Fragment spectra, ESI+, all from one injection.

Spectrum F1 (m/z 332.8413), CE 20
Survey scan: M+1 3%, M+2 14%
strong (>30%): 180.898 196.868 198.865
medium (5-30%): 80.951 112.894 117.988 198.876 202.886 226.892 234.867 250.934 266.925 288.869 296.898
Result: Reads as inorganic or metal-containing ion. (p = 0.65). Retention 0.9 min.

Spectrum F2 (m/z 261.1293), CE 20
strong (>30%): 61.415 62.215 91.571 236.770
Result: Ion formula probably C10H22NaO6+. Another ion of the same compound would help confirm this. Much of the strong signal is not assigned to this ion. Retention 0.5 min.

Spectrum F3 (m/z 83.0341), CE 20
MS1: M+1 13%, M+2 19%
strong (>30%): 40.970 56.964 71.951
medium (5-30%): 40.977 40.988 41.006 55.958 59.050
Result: Reads as inorganic or metal-containing ion. A better scan would help confirm this. (p = 0.78). Retention 0.7 min.

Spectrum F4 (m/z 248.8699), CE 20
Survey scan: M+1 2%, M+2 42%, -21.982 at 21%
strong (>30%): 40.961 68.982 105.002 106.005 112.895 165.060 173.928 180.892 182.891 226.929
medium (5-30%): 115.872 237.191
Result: Reads as inorganic or metal-containing ion. (p = 0.65). Retention 0.9 min.

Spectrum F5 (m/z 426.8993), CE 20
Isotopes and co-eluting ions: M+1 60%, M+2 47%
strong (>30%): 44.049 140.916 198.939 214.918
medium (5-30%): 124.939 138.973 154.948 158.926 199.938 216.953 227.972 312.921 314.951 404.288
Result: Reads as inorganic or metal-containing ion. (p = 0.65). Retention 0.8 min.

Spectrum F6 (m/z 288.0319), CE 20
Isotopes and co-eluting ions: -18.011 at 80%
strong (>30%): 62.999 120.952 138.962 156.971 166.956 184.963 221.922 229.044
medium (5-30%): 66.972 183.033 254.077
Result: Reads as inorganic or metal-containing ion. (p = 0.65). Retention 0.5 min.

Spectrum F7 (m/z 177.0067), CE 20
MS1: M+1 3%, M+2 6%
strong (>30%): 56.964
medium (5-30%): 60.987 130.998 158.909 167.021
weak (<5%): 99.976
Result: Reads as inorganic or metal-containing ion. (p = 0.65). Retention 0.7 min.

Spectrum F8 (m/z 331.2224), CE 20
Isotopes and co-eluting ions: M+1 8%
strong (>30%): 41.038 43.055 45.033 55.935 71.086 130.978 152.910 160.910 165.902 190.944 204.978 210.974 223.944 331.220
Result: By mass alone: 45.033 C2H5O+, 41.038 C3H5+. No confident formula. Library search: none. Retention 0.5 min.

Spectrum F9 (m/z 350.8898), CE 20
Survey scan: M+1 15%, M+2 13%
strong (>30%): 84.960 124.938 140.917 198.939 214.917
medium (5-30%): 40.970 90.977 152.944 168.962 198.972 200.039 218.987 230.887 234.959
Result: Reads as inorganic or metal-containing ion. (p = 0.65). Retention 0.8 min.

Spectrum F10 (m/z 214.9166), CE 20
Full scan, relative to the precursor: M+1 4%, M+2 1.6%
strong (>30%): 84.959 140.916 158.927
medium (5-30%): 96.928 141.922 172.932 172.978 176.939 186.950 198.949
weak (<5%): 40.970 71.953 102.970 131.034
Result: Reads as inorganic or metal-containing ion. (p = 0.80). Retention 0.7 min.

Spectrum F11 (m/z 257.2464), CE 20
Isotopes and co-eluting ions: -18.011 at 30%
strong (>30%): 43.054 [C3H7+] 57.070 [C4H9+] 73.065 [C4H9O+] 116.925 210.946
medium (5-30%): 131.003
Result: Ion formula probably C16H33O2+. (p = 0.90). Retention 0.6 min.
Possible structures for C16H32O2 [M+H]+ (probability): 4-methyl-2-undecyl-1,3-dioxane, CCCCCCCCCCCC1OCCC(C)O1 (0.05); 2-heptyl-5,5-dimethyl-4-propan-2-yl-1,3-dioxane, CCCCCCCC1OCC(C)(C)C(C(C)C)O1 (0.05); none of these (0.90)

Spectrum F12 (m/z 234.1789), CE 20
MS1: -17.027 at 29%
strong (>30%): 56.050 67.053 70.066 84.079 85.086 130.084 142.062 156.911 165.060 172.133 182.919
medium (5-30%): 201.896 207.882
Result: By mass alone: 172.133 C9H18NO2+. No confident formula. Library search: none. Retention 0.7 min.

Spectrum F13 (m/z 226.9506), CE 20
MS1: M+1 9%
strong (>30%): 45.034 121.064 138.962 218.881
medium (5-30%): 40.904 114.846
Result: No confident formula. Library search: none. Retention 0.3 min.

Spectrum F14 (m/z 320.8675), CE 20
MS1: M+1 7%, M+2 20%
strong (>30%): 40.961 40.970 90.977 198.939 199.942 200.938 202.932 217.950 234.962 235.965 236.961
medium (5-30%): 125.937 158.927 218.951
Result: Reads as inorganic or metal-containing ion. (p = 0.65). Retention 0.8 min.

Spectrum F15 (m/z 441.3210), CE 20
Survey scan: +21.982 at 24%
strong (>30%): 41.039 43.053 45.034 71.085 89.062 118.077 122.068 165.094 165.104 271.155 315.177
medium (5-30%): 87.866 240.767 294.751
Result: By mass alone: 71.085 C5H11+, 45.034 C2H5O+, 41.039 C3H5+. No confident formula. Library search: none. Retention 0.0 min.

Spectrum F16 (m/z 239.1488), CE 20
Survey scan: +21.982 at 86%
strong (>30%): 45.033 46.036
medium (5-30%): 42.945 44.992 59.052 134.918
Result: Ion formula probably C10H23O6+. A better scan would help confirm this. Much of the strong signal is not assigned to this ion. Retention 0.4 min.

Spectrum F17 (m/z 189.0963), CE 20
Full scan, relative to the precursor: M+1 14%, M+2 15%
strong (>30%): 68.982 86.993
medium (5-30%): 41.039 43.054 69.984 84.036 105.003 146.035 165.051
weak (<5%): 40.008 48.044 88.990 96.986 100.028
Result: By mass alone: 43.054 C3H7+, 41.039 C3H5+. No confident formula. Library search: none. Retention 0.7 min.

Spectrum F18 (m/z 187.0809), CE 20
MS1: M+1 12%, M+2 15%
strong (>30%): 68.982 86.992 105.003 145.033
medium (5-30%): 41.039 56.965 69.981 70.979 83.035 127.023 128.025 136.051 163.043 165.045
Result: Mass differences fit C3H6 to 145.033. By mass alone: 41.039 C3H5+. No confident formula. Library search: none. Retention 0.7 min.

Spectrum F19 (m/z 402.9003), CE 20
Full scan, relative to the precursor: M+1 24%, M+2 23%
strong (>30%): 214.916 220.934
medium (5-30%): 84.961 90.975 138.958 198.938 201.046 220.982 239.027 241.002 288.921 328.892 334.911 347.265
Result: Reads as inorganic or metal-containing ion. (p = 0.65). Retention 0.8 min.

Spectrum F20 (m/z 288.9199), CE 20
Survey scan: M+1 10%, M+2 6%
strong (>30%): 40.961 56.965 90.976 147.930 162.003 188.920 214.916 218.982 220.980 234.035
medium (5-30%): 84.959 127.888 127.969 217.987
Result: Reads as inorganic or metal-containing ion. (p = 0.65). Retention 0.8 min.

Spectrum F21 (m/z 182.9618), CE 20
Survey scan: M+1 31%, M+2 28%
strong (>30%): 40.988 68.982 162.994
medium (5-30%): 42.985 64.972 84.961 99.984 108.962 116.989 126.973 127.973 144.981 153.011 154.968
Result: Reads as inorganic or metal-containing ion. (p = 0.65). Retention 0.7 min.

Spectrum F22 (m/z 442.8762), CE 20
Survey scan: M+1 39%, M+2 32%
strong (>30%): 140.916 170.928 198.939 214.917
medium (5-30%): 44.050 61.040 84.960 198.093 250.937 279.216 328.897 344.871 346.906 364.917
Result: Reads as inorganic or metal-containing ion. (p = 0.65). Retention 0.7 min.

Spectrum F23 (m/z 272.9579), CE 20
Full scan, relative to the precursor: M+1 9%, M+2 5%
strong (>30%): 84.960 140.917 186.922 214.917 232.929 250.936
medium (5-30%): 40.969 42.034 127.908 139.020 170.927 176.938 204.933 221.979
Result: Reads as inorganic or metal-containing ion. (p = 0.80). Retention 0.7 min.

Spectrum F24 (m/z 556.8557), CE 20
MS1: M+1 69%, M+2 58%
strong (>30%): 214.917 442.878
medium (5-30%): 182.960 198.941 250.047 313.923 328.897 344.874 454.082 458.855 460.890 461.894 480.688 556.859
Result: Reads as inorganic or metal-containing ion. (p = 0.65). Retention 0.8 min.

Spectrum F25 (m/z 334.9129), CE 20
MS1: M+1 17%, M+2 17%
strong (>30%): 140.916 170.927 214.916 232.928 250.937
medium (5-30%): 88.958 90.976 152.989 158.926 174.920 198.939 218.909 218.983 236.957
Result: Reads as inorganic or metal-containing ion. (p = 0.65). Retention 0.8 min.

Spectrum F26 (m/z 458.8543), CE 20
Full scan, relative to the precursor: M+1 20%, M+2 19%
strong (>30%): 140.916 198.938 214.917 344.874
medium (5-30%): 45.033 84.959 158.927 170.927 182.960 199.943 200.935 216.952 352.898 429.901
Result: Reads as inorganic or metal-containing ion. (p = 0.65). Retention 0.7 min.

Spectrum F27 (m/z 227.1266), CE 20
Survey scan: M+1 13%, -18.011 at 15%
strong (>30%): 45.033 [C2H5O+] 51.023 [C4H3+]
medium (5-30%): 50.953 60.822
Result: Ion formula probably C12H19O4+. (p = 0.79). Retention 0.4 min.

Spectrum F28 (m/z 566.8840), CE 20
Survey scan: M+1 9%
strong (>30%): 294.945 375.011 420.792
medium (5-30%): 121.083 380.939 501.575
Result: Reads as inorganic or metal-containing ion. (p = 0.65). Retention 0.3 min.

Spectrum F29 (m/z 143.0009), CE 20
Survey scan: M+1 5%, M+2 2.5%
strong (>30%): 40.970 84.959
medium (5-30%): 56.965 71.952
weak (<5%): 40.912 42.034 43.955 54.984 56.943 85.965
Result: Reads as inorganic or metal-containing ion. (p = 0.80). Retention 0.7 min.

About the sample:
Source: Homo sapiens
Instrument: Bruker TIMS tof MS
Extract: FASP residue (concentrate)
Material: urine
Run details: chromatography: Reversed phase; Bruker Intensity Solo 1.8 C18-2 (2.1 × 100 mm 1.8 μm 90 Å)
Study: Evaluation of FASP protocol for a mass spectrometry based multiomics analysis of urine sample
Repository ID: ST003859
